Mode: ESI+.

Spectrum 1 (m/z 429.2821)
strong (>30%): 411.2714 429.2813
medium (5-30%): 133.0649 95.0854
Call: Ranked ion formulas (unconfirmed): C27H41O2S+, score 0.78. Under C27H41O2S+: fragments: 411.2714 C27H39OS+, 133.0649 C9H9O+, 95.0854 C7H11+. Mass differences fit H2O to 411.2714. RT 5.1 min.

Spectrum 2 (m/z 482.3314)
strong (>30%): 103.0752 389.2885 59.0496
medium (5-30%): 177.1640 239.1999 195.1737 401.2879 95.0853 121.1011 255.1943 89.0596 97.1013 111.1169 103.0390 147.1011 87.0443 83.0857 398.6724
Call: Ranked ion formulas (unconfirmed): C23H48NO9+, score 0.69; C27H48NO4S+, score 0.14. The first would be C23H44O9 as [M+NH4]+. Under C23H48NO9+: fragment formulas: 401.2879 C22H41O6+, 389.2885 C21H41O6+, 255.1943 C15H27O3+, 239.1999 C15H27O2+, 195.1737 C13H23O+, 177.1640 C13H21+, 147.1011 C7H15O3+, 121.1011 C9H13+, 111.1169 C8H15+, 103.0752 C5H11O2+, 103.0390 C4H7O3+, 97.1013 C7H13+, 95.0853 C7H11+, 89.0596 C4H9O2+, 87.0443 C4H7O2+, 83.0857 C6H11+, 59.0496 C3H7O+. RT 5.1 min.

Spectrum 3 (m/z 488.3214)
strong (>30%): 162.1124 [C7H16NO3+] 163.1160
medium (5-30%): 103.0388 [C4H7O3+] 164.1175 397.2202 369.1902
weak (<5%): 428.1956 87.0440 [C4H7O2+] 60.0812
Call: Best ion formula, uncertain: C25H46NO8+. A better scan would help confirm this. Estimated probability 0.76. RT 5.2 min.

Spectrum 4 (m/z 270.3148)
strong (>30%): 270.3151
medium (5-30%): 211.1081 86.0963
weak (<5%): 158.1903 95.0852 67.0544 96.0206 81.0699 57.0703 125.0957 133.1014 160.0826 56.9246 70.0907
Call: Best ion formula, uncertain: C18H40N+. RT 5.8 min.

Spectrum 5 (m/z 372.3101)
strong (>30%): 99.0438 [C5H7O2+] 372.3116 [C21H42NO4+ precursor] 85.0285 [C4H5O2+]
medium (5-30%): 157.1255 116.9190 156.8291 205.0228 169.0081 127.0591 76.0727 61.0403
weak (<5%): 52.0289
Call: Best ion formula, uncertain: C21H42NO4+. Class: Fatty Acyls. Estimated probability 0.78. RT 5.9 min.

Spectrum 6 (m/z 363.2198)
strong (>30%): 73.0286 [C3H5O2+] 105.0005 [C3H5O2S+] 57.0703 [C4H9+] 71.0857 [C5H11+] 85.1011 [C6H13+]
medium (5-30%): 177.0220 [C6H9O4S+] 55.0183 [C3H3O+] 83.0216
Call: Best ion formula, uncertain: C18H35O5S+. Estimated probability 0.80. RT 6.5 min.
Candidates for C18H34O5S [M+H]+, with the chance of each: 17% CCCCCCCCCCCCOC(=O)CCS(=O)CCC(=O)O (in silico); 83% none of these

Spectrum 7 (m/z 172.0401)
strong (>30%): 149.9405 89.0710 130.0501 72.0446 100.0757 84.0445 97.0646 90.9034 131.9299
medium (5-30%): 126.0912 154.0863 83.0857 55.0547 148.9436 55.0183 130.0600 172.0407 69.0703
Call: Unknown. RT 8.2 min.

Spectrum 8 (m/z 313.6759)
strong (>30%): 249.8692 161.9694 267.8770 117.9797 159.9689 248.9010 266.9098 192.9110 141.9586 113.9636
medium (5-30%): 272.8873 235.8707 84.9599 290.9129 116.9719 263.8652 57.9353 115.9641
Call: Likely inorganic or metal-containing ion. Estimated probability 0.80. RT 11.9 min.

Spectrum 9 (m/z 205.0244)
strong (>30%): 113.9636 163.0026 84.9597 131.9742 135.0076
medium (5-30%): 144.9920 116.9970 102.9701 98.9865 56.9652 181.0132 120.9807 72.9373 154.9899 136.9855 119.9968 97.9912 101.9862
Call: Likely inorganic or metal-containing ion. Estimated probability 0.80. RT 12.0 min.

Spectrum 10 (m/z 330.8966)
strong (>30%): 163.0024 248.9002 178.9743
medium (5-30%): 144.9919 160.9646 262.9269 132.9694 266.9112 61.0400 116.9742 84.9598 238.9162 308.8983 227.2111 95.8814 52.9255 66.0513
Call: Likely inorganic or metal-containing ion. Estimated probability 0.65. RT 12.5 min.

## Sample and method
Organism or sample type: Homo sapiens
Mass spectrometer: Q Exactive
Method: C18 RP-UHPLC, positive mode, Q Exactive
Clinical group: no diabetes, overweight
Material: urine
Title: IIN - Seed Urine Data
Tags: Urine, Diabetes, Human
Accession: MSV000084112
